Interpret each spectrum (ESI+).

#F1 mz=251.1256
(251.1255 | 1000) C12H20NaO4+ (precursor)
(247.0859 | 167)
(229.0748 | 148)
(233.1539 | 147)
(93.0699 | 147) C7H9+ (C5H11NaO4 lost)
(81.0701 | 143) C6H9+ (C6H11NaO4 lost)
(83.0857 | 121) C6H11+ (C6H9NaO4 lost)
(104.1071 | 119)
(159.1172 | 119) C12H15+ (H5NaO4 lost)
(95.0856 | 113) C7H11+ (C5H9NaO4 lost)
(67.0546 | 107) C5H7+ (C7H13NaO4 lost)
(107.0856 | 97) C8H11+ (C4H9NaO4 lost)
(105.0700 | 92) C8H9+ (C4H11NaO4 lost)
(123.0806 | 86) C8H11O+ (C4H9NaO3 lost)
(133.1013 | 86) C10H13+ (C2H7NaO4 lost)
(131.0858 | 82) C10H11+ (C2H9NaO4 lost)
(99.0442 | 78) C5H7O2+ (C7H13NaO2 lost)
(55.0547 | 77) C4H7+ (C8H13NaO4 lost)
(215.1430 | 77)
(95.0492 | 71) C6H7O+ (C6H13NaO3 lost)
(145.1010 | 67) C11H13+ (CH7NaO4 lost)
(191.1426 | 62)
(79.0547 | 62) C6H7+ (C6H13NaO4 lost)
(187.1478 | 61)
(135.1168 | 61) C10H15+ (C2H5NaO4 lost)
(119.0858 | 60) C9H11+ (C3H9NaO4 lost)
(175.1122 | 60) C12H15O+ (H5NaO3 lost)
(59.0497 | 59) C3H7O+ (C9H13NaO3 lost)
(85.0650 | 59) C5H9O+ (C7H11NaO3 lost)
(109.0649 | 58) C7H9O+ (C5H11NaO3 lost)
(173.1329 | 56)
(177.1273 | 55) C12H17O+ (H3NaO3 lost)
(147.1170 | 54) C11H15+ (CH5NaO4 lost)
(109.1014 | 53) C8H13+ (C4H7NaO4 lost)
(135.0806 | 50) C9H11O+ (C3H9NaO3 lost)
(203.0956 | 49)
What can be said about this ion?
Likely formula C12H20O4 ([M+Na]+, ion C12H20NaO4+). (p = 0.77). Retention time: 168 s.

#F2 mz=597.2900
(464.2827 | 1000) C22H42NO9+ (C4H7NS2 lost)
(285.1232 | 846) C16H17N2O3+
(126.0221 | 450) C2H8NO3S+
(465.2860 | 262)
(89.0598 | 240) C4H9O2+
(269.1294 | 188) C16H17N2O2+
(271.1075 | 166) C15H15N2O3+
(208.0638 | 148) C7H14NO4S+
(339.2693 | 146) C24H35O+
(201.1640 | 127) C15H21+
(286.1264 | 116)
(215.1796 | 95) C16H23+
(107.0856 | 94) C8H11+
(227.1177 | 91) C14H15N2O+
(321.2567 | 87)
(135.1171 | 85) C10H15+
(267.1129 | 83) C16H15N2O2+
(81.0702 | 83) C6H9+
(161.1328 | 83) C12H17+
(175.1482 | 78) C13H19+
(133.0861 | 70) C6H13O3+
(149.1328 | 69) C11H17+
(73.0288 | 66) C3H5O2+
(133.1013 | 66) C10H13+
(147.1169 | 38)
(121.1014 | 38)
(482.2945 | 37)
(177.1126 | 36)
(189.1640 | 35)
(340.2722 | 35)
(167.0701 | 33)
(95.0855 | 32)
(177.1272 | 32)
(163.1116 | 31)
(140.0681 | 30)
(87.0443 | 27)
Best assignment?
Likely Taurochenodeoxycholic acid 3-sulfate, CC(CCC(=O)NCCS(=O)(=O)O)C1CCC2C3C(O)CC4CC(OS(=O)(=O)O)CCC4(C)C3CCC12C or a close isomer (C26H45NO9S2, [M+NH4]+). Class: Steroids and steroid derivatives. (p = 0.76). Retention time: 167 s.
Candidates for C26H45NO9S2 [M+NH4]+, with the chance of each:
  Taurochenodeoxycholic acid 3-sulfate, CC(CCC(=O)NCCS(=O)(=O)O)C1CCC2C3C(O)CC4CC(OS(=O)(=O)O)CCC4(C)C3CCC12C: 18%
  Taurochenodeoxycholic acid 7-sulfate, CC(CCC(=O)NCCS(=O)(=O)O)C1CCC2C3C(OS(=O)(=O)O)CC4CC(O)CCC4(C)C3CCC12C: 5%
  none of these: 77%

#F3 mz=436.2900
(125.0963 | 1000) C8H13O+
(436.2895 | 843) C21H42NO8+ (precursor)
(109.1014 | 831) C8H13+
(107.0857 | 762) C8H11+
(81.0702 | 748) C6H9+
(95.0855 | 673) C7H11+
(99.0440 | 609) C5H7O2+
(93.0699 | 571) C7H9+
(123.0804 | 564) C8H11O+
(149.0960 | 542) C10H13O+
(419.2829 | 531)
(227.1283 | 508) C12H19O4+
(269.1729 | 495)
(133.1016 | 486) C10H13+
(173.1181 | 485) C9H17O3+
(119.0861 | 483) C9H11+
(67.0548 | 469) C5H7+
(228.1324 | 459)
(95.0495 | 455) C6H7O+
(127.0759 | 453) C7H11O2+
(109.0654 | 451) C7H9O+
(97.1015 | 448) C7H13+
(321.1690 | 439)
(111.0805 | 420) C7H11O+
(401.2556 | 414) C21H37O7+ (H2O + NH3 lost)
(121.1016 | 400) C9H13+
(83.0861 | 395) C6H11+
(159.1179 | 391) C12H15+
(155.1074 | 378) C9H15O2+
(97.0650 | 375) C6H9O+
(373.2252 | 368) C19H33O7+ (C2H9NO lost)
(245.1394 | 365) C12H21O5+ (C9H21NO3 lost)
(165.0915 | 343) C10H13O2+
(193.1227 | 342) C12H17O2+
(99.0807 | 337) C6H11O+
(70.0658 | 324)
Best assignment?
Tentative composition C21H42NO8+. (p = 0.90). Retention time: 170 s.

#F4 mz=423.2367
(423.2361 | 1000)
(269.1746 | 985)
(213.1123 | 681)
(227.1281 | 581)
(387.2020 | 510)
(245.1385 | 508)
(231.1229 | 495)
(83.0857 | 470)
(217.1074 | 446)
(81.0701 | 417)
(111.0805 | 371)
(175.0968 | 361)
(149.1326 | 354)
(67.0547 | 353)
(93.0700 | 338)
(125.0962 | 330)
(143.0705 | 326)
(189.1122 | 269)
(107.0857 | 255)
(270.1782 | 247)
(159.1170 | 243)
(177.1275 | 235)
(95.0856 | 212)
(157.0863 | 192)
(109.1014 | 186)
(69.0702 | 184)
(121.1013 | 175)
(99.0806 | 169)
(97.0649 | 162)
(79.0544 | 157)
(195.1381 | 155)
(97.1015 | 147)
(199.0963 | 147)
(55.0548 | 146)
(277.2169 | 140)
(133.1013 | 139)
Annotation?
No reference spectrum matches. Tentative formulas, best first: C23H35O7+ (91% of fragment height). By mass alone: 159.1170 C12H15+, 149.1326 C11H17+, 133.1013 C10H13+, 121.1013 C9H13+, 109.1014 C8H13+, 107.0857 C8H11+, 97.1015 C7H13+, 95.0856 C7H11+, 93.0700 C7H9+, 83.0857 C6H11+, 81.0701 C6H9+, 79.0544 C6H7+, 69.0702 C5H9+, 67.0547 C5H7+, 55.0548 C4H7+. Retention time: 166 s.

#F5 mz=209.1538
(84.9599 | 1000)
(143.9969 | 399)
(139.1118 | 365) C9H15O+ (C4H6O lost)
(71.0495 | 270) C4H7O+ (C9H14O lost)
(209.1536 | 260) C13H21O2+ (precursor)
(125.9863 | 219)
(133.1012 | 204) C10H13+ (C3H8O2 lost)
(149.0600 | 203)
(102.9703 | 178)
(107.0856 | 164) C8H11+ (C5H10O2 lost)
(123.1169 | 162) C9H15+ (C4H6O2 lost)
(93.0700 | 155) C7H9+ (C6H12O2 lost)
(151.1119 | 144) C10H15O+ (C3H6O lost)
(173.1326 | 130) C13H17+ (2 H2O lost)
(121.0649 | 123) C8H9O+ (C5H12O lost)
(121.1012 | 119) C9H13+ (C4H8O2 lost)
(95.0856 | 111) C7H11+ (C6H10O2 lost)
(109.1012 | 111) C8H13+ (C5H8O2 lost)
(81.0701 | 107) C6H9+ (C7H12O2 lost)
(69.0703 | 101) C5H9+ (C8H12O2 lost)
(150.0660 | 99)
(99.0442 | 99) C5H7O2+ (C8H14 lost)
(153.0911 | 92) C9H13O2+ (C4H8 lost)
(191.1431 | 92) C13H19O+ (H2O lost)
(119.0858 | 89) C9H11+ (C4H10O2 lost)
(99.0805 | 88) C6H11O+ (C7H10O lost)
(168.0768 | 86)
(123.0805 | 84) C8H11O+ (C5H10O lost)
(163.1117 | 81) C11H15O+ (C2H6O lost)
(135.1169 | 77) C10H15+ (C3H6O2 lost)
(163.1482 | 75) C12H19+ (CH2O2 lost)
(125.0596 | 75) C7H9O2+ (C6H12 lost)
(105.0698 | 70) C8H9+ (C5H12O2 lost)
(106.0414 | 69)
(149.1326 | 68) C11H17+ (C2H4O2 lost)
(145.1014 | 68) C11H13+ (C2H8O2 lost)
Annotation?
Likely formula C13H20O2 ([M+H]+, ion C13H21O2+). (p = 0.75). Retention time: 166 s.

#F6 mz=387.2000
(125.0962 | 1000) C8H13O+
(143.0704 | 799) C7H11O3+
(83.0857 | 692) C6H11+
(97.1013 | 658) C7H13+
(69.0703 | 574) C5H9+
(81.0701 | 509) C6H9+
(189.1123 | 499) C9H17O4+ (C10H14O4 lost)
(277.2159 | 471)
(107.0855 | 468) C8H11+
(67.0546 | 459) C5H7+
(111.0805 | 454) C7H11O+
(93.0700 | 444) C7H9+
(95.0856 | 436) C7H11+
(387.2040 | 431) C19H31O8+ (precursor)
(55.0548 | 383) C4H7+
(227.1278 | 364) C12H19O4+ (C7H12O4 lost)
(79.0545 | 357) C6H7+
(97.0649 | 348) C6H9O+
(109.1013 | 321) C8H13+
(71.0859 | 298) C5H11+
(121.1013 | 287) C9H13+
(165.1276 | 271) C11H17O+
(151.1118 | 262) C10H15O+
(99.0805 | 247) C6H11O+
(133.1012 | 242) C10H13+
(74.0968 | 241)
(125.0598 | 238) C7H9O2+
(99.0442 | 236) C5H7O2+
(149.1326 | 229) C11H17+
(83.0494 | 226) C5H7O+
(369.2639 | 220)
(119.0856 | 218) C9H11+
(123.0804 | 214) C8H11O+
(351.2538 | 207)
(175.0965 | 204) C8H15O4+
(153.0911 | 201) C9H13O2+
Identity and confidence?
Tentative composition C19H31O8+. This scan alone may not settle the call. (p = 0.74). Retention time: 168 s.

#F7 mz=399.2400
(399.2361 | 1000) C21H35O7+ (precursor)
(99.0442 | 500) C5H7O2+
(183.1013 | 357) C10H15O3+
(125.0962 | 299) C8H13O+
(81.0702 | 297) C6H9+
(95.0857 | 266) C7H11+
(107.0855 | 250) C8H11+
(99.0806 | 237) C6H11O+
(109.1013 | 237) C8H13+
(165.0912 | 232) C10H13O2+
(255.2111 | 206) C19H27+ (C2H8O7 lost)
(259.1327 | 200)
(347.1848 | 198) C20H27O5+ (CH8O2 lost)
(97.1013 | 196) C7H13+
(93.0700 | 192) C7H9+
(133.1012 | 186) C10H13+
(109.0648 | 177) C7H9O+
(283.1531 | 170) C15H23O5+ (C6H12O2 lost)
(123.0806 | 169) C8H11O+
(69.0704 | 161) C5H9+
(121.1013 | 155) C9H13+
(365.1954 | 151) C20H29O6+ (CH6O lost)
(145.1012 | 147) C11H13+
(135.0804 | 146) C9H11O+
(147.1168 | 141) C11H15+
(159.1172 | 137) C12H15+
(209.1167 | 136) C12H17O3+ (C9H18O4 lost)
(71.0495 | 136) C4H7O+
(381.3166 | 136)
(153.0909 | 134) C9H13O2+
(112.0756 | 130)
(83.0857 | 129) C6H11+
(127.1118 | 128) C8H15O+
(95.0492 | 127) C6H7O+
(119.0857 | 125) C9H11+
(55.0548 | 121) C4H7+
Best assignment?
Tentative composition C21H35O7+. This scan alone may not settle the call. (p = 0.70). Retention time: 170 s.

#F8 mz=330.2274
(209.1174 | 1000)
(295.1899 | 544) C17H27O4+ (H2O + NH3 lost)
(144.1384 | 323)
(184.1333 | 141) C10H18NO2+ (C7H14O3 lost)
(210.1208 | 133)
(277.1796 | 124) C17H25O3+ (2 H2O + NH3 lost)
(125.0598 | 113) C7H9O2+
(296.1935 | 112)
(127.1119 | 109) C8H15O+
(202.1438 | 99) C10H20NO3+ (C7H12O2 lost)
(299.0910 | 92)
(191.1069 | 90)
(95.0856 | 83) C7H11+
(155.1067 | 78) C9H15O2+ (C8H17NO3 lost)
(181.1225 | 75) C11H17O2+ (C6H15NO3 lost)
(163.1118 | 72) C11H15O+ (C6H17NO4 lost)
(197.1173 | 66) C11H17O3+ (C6H15NO2 lost)
(121.1012 | 65) C9H13+
(109.1013 | 60) C8H13+
(123.0805 | 56) C8H11O+
(81.0701 | 52) C6H9+
(71.0495 | 51) C4H7O+
(295.2256 | 47)
(141.0910 | 46) C8H13O2+ (C9H19NO3 lost)
(69.0339 | 46) C4H5O+
(93.0700 | 43) C7H9+
(149.0600 | 39)
(107.0856 | 39)
(67.0546 | 39)
(183.1381 | 36)
(166.1225 | 35)
(109.0523 | 34)
(125.0961 | 34)
(179.1066 | 33)
(97.0649 | 32)
(303.1216 | 30)
What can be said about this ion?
Ion formula C17H32NO5+; adduct and structure open. (p = 0.96). Retention time: 167 s.

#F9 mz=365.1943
(365.1934 | 1000) C20H29O6+ (precursor)
(149.0598 | 177) C9H9O2+
(165.0547 | 86) C9H9O3+
(121.0283 | 86) C7H5O2+
(95.0856 | 72) C7H11+
(105.0336 | 70) C7H5O+
(85.0648 | 61) C5H9O+
(81.0702 | 55) C6H9+
(125.0960 | 48) C8H13O+
(347.1844 | 47) C20H27O5+ (H2O lost)
(107.0857 | 45) C8H11+
(109.0650 | 43) C7H9O+
(121.1014 | 41) C9H13+
(99.0442 | 40) C5H7O2+
(123.0803 | 40) C8H11O+
(109.1012 | 40) C8H13+
(165.0912 | 39) C10H13O2+
(97.0649 | 38) C6H9O+
(123.0418 | 38)
(149.0960 | 38) C10H13O+
(145.1011 | 36) C11H13+
(273.1848 | 36) C18H25O2+ (C2H4O4 lost)
(135.0805 | 34) C9H11O+
(113.0595 | 33) C6H9O2+
(133.1011 | 33) C10H13+
(97.1013 | 32) C7H13+
(93.0698 | 30) C7H9+
(67.0545 | 30) C5H7+
(153.0910 | 30) C9H13O2+
(95.0491 | 29) C6H7O+
(119.0854 | 28) C9H11+
(99.0805 | 27) C6H11O+
(111.0802 | 26) C7H11O+
(147.1171 | 26) C11H15+
(123.1168 | 25) C9H15+
(195.1000 | 25)
Which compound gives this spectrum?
Tentative composition C20H29O6+. This scan alone may not settle the call. (p = 0.84). Retention time: 166 s.

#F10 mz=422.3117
(269.1745 | 1000)
(229.1436 | 886) C12H21O4+ (C9H23NO3 lost)
(109.1013 | 298) C8H13+
(149.1326 | 285) C11H17+
(81.0701 | 273) C6H9+
(67.0546 | 271) C5H7+
(177.1275 | 255) C12H17O+
(173.1175 | 245) C9H17O3+
(351.2533 | 240) C21H35O4+ (H9NO3 lost)
(159.1169 | 229) C12H15+
(277.2159 | 221) C18H29O2+ (C3H15NO5 lost)
(93.0700 | 219) C7H9+
(155.1068 | 170) C9H15O2+
(270.1780 | 168)
(95.0856 | 143) C7H11+
(195.1379 | 133) C12H19O2+
(107.0856 | 132) C8H11+
(179.1431 | 128) C12H19O+
(99.0805 | 123) C6H11O+
(230.1470 | 123)
(369.2638 | 115) C21H37O5+ (2 H2O + NH3 lost)
(135.1168 | 108) C10H15+
(83.0857 | 107) C6H11+
(121.1012 | 103) C9H13+
(133.1012 | 99) C10H13+
(111.0805 | 90) C7H11O+
(227.1280 | 82) C12H19O4+ (C9H25NO3 lost)
(161.1326 | 81) C12H17+
(79.0545 | 81) C6H7+
(71.0859 | 79) C5H11+
(125.0961 | 75) C8H13O+
(69.0702 | 72) C5H9+
(97.0649 | 70) C6H9O+
(91.0543 | 69) C7H7+
(147.1168 | 66) C11H15+
(97.1013 | 63) C7H13+
Best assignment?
Tentative composition C21H44NO7+. (p = 0.90). Retention time: 170 s.

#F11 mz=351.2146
(351.2148 | 1000) C20H31O5+ (precursor)
(97.0649 | 182) C6H9O+
(141.0910 | 168) C8H13O2+
(277.2160 | 123) C18H29O2+ (C2H2O3 lost)
(81.0701 | 116) C6H9+
(95.0856 | 108) C7H11+
(93.0700 | 104) C7H9+
(71.0859 | 100) C5H11+
(111.0805 | 98) C7H11O+
(99.0805 | 95) C6H11O+
(67.0546 | 94) C5H7+
(107.0856 | 83) C8H11+
(161.1327 | 76) C12H17+ (C8H14O5 lost)
(119.0856 | 75) C9H11+
(105.0700 | 69) C8H9+
(133.1013 | 67) C10H13+
(147.1168 | 64) C11H15+
(259.2055 | 61) C18H27O+ (C2H4O4 lost)
(109.1012 | 61) C8H13+
(79.0545 | 58) C6H7+
(91.0543 | 55) C7H7+
(135.1169 | 55) C10H15+
(121.1012 | 54) C9H13+
(69.0703 | 52) C5H9+
(83.0857 | 52) C6H11+
(151.1119 | 51) C10H15O+
(55.0184 | 47) C3H3O+
(55.0548 | 44) C4H7+
(149.1326 | 41) C11H17+
(175.1482 | 39) C13H19+ (C7H12O5 lost)
(149.0599 | 39) C9H9O2+
(123.0803 | 36) C8H11O+
(163.1120 | 35) C11H15O+ (C9H16O4 lost)
(165.1276 | 35) C11H17O+ (C9H14O4 lost)
(85.1013 | 33) C6H13+
(137.0962 | 33) C9H13O+
What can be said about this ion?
Tentative composition C20H31O5+. This scan alone may not settle the call. (p = 0.63). Retention time: 168 s.

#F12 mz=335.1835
(335.1829 | 1000) C17H28NaO5+ (precursor)
(195.1381 | 122) C12H19O2+ (C5H9NaO3 lost)
(173.1176 | 116) C9H17O3+ (C8H11NaO2 lost)
(125.0962 | 85) C8H13O+
(81.0701 | 77) C6H9+
(95.0856 | 68) C7H11+
(149.1328 | 66) C11H17+ (C6H11NaO5 lost)
(109.1012 | 66) C8H13+
(263.2006 | 65)
(93.0700 | 64) C7H9+
(133.1012 | 63) C10H13+
(107.0856 | 60) C8H11+
(213.1484 | 57) C12H21O3+ (C5H7NaO2 lost)
(155.1069 | 57) C9H15O2+ (C8H13NaO3 lost)
(85.0649 | 56) C5H9O+
(67.0546 | 51) C5H7+
(135.1170 | 43) C10H15+
(121.1012 | 39) C9H13+
(97.0650 | 38) C6H9O+
(85.0286 | 37) C4H5O2+
(159.1171 | 37) C12H15+ (C5H13NaO5 lost)
(137.0960 | 36) C9H13O+ (C8H15NaO4 lost)
(189.1121 | 36) C9H17O4+ (C8H11NaO lost)
(281.2109 | 34)
(83.0855 | 34) C6H11+
(123.0804 | 33) C8H11O+
(147.1170 | 33) C11H15+ (C6H13NaO5 lost)
(111.0805 | 33) C7H11O+
(151.1119 | 32) C10H15O+ (C7H13NaO4 lost)
(69.0702 | 30) C5H9+
(119.0859 | 30) C9H11+
(109.0651 | 29) C7H9O+
(57.0704 | 27) C4H9+
(91.0545 | 26) C7H7+
(69.0337 | 25) C4H5O+
(97.1016 | 24) C7H13+
What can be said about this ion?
Likely formula C17H28O5 ([M+Na]+, ion C17H28NaO5+). (p = 0.74). Retention time: 167 s.

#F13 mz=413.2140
(413.2145 | 1000) C19H34NaO8+ (precursor)
(141.0910 | 203) C8H13O2+
(149.0598 | 185) C9H9O2+
(97.0649 | 86) C6H9O+
(211.0962 | 83) C11H15O4+
(133.1011 | 45) C10H13+
(125.0963 | 43) C8H13O+
(99.0442 | 39) C5H7O2+
(95.0858 | 36) C7H11+
(107.0856 | 35) C8H11+
(93.0701 | 31) C7H9+
(149.0962 | 31) C10H13O+
(209.1170 | 30) C12H17O3+
(81.0702 | 28) C6H9+
(143.1067 | 27) C8H15O2+
(105.0334 | 26) C7H5O+
(127.0751 | 24) C7H11O2+
(111.0806 | 24) C7H11O+
(153.0912 | 23) C9H13O2+
(183.1012 | 23) C10H15O3+
(109.0649 | 23) C7H9O+
(123.0801 | 22) C8H11O+
(109.1013 | 22) C8H13+
(167.1065 | 22) C10H15O2+
(119.0853 | 21) C9H11+
(137.0960 | 21) C9H13O+
(145.1012 | 21) C11H13+
(135.0807 | 20) C9H11O+
(163.1122 | 20) C11H15O+
(163.0754 | 20) C10H11O2+
(121.1013 | 19) C9H13+
(71.0495 | 19) C4H7O+
(197.0788 | 19) C8H14NaO4+
(351.2171 | 18) C18H32NaO5+ (CH2O3 lost)
(159.1169 | 18) C12H15+
(127.1118 | 18) C8H15O+
What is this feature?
Likely formula C19H34O8 ([M+Na]+, ion C19H34NaO8+). This scan alone may not settle the call. (p = 0.77). Retention time: 169 s.

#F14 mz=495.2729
(209.1328 | 1000) C16H17+
(126.0220 | 594)
(133.1012 | 274) C10H13+
(333.2215 | 265) C24H29O+ (C6H10O5 lost)
(283.2419 | 199) C21H31+
(210.1362 | 195)
(351.2315 | 182) C24H31O2+ (C6H8O4 lost)
(81.0700 | 169) C6H9+
(145.1013 | 153) C11H13+
(95.0856 | 145) C7H11+
(125.0961 | 130) C8H13O+
(119.0857 | 120) C9H11+
(476.2483 | 119)
(107.0855 | 118) C8H11+
(93.0700 | 112) C7H9+
(159.1170 | 111) C12H15+
(85.0650 | 107) C5H9O+
(109.1014 | 104) C8H13+
(173.0964 | 104) C12H13O+
(121.1011 | 103) C9H13+
(157.1014 | 102) C12H13+
(227.1459 | 97)
(315.2112 | 86) C24H27+ (C6H12O6 lost)
(155.0859 | 85) C12H11+
(105.0701 | 84) C8H9+
(197.1329 | 83) C15H17+
(89.0599 | 82)
(477.2493 | 81)
(149.1325 | 79) C11H17+
(97.0652 | 75) C6H9O+
(334.2256 | 74)
(173.1319 | 73) C13H17+
(135.1168 | 73) C10H15+
(208.0636 | 71)
(99.0804 | 71) C6H11O+
(147.0801 | 70) C10H11O+
What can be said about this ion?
Tentative composition C30H39O6+. (p = 0.68). Retention time: 166 s.

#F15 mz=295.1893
(209.1174 | 1000) C12H17O3+ (C5H10O lost)
(125.0598 | 282) C7H9O2+ (C10H18O2 lost)
(127.1118 | 221) C8H15O+ (C9H12O3 lost)
(191.1067 | 160) C12H15O2+ (C5H12O2 lost)
(95.0856 | 155) C7H11+
(163.1119 | 150) C11H15O+ (C6H12O3 lost)
(121.1012 | 139) C9H13+ (C8H14O4 lost)
(210.1207 | 126)
(295.1890 | 115) C17H27O4+ (precursor)
(181.1223 | 110) C11H17O2+ (C6H10O2 lost)
(71.0495 | 108) C4H7O+
(277.1798 | 105) C17H25O3+ (H2O lost)
(155.1068 | 99) C9H15O2+ (C8H12O2 lost)
(93.0700 | 85) C7H9+
(135.1170 | 85) C10H15+ (C7H12O4 lost)
(107.0856 | 82) C8H11+ (C9H16O4 lost)
(69.0338 | 74) C4H5O+
(81.0701 | 72) C6H9+
(123.0805 | 68) C8H11O+ (C9H16O3 lost)
(97.0649 | 67) C6H9O+ (C11H18O3 lost)
(121.0650 | 58) C8H9O+ (C9H18O3 lost)
(99.0806 | 58) C6H11O+ (C11H16O3 lost)
(149.1327 | 57) C11H17+ (C6H10O4 lost)
(119.0856 | 56) C9H11+ (C8H16O4 lost)
(197.1173 | 53) C11H17O3+ (C6H10O lost)
(133.1011 | 53) C10H13+ (C7H14O4 lost)
(109.1013 | 50) C8H13+ (C9H14O4 lost)
(149.0962 | 48) C10H13O+ (C7H14O3 lost)
(145.1012 | 47) C11H13+ (C6H14O4 lost)
(277.2175 | 47)
(179.1068 | 44) C11H15O2+ (C6H12O2 lost)
(125.0961 | 44) C8H13O+ (C9H14O3 lost)
(173.0964 | 43)
(67.0546 | 43) C5H7+
(147.1169 | 42) C11H15+ (C6H12O4 lost)
(109.0649 | 42) C7H9O+ (C10H18O3 lost)
What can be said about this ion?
Likely formula C17H26O4 ([M+H]+, ion C17H27O4+). (p = 0.88). Retention time: 166 s.

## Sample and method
Species: Homo sapiens
MS platform: Q Exactive
Method: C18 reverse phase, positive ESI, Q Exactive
Extract: ethanol-water (9:1)
Time: day 7
Material: feces
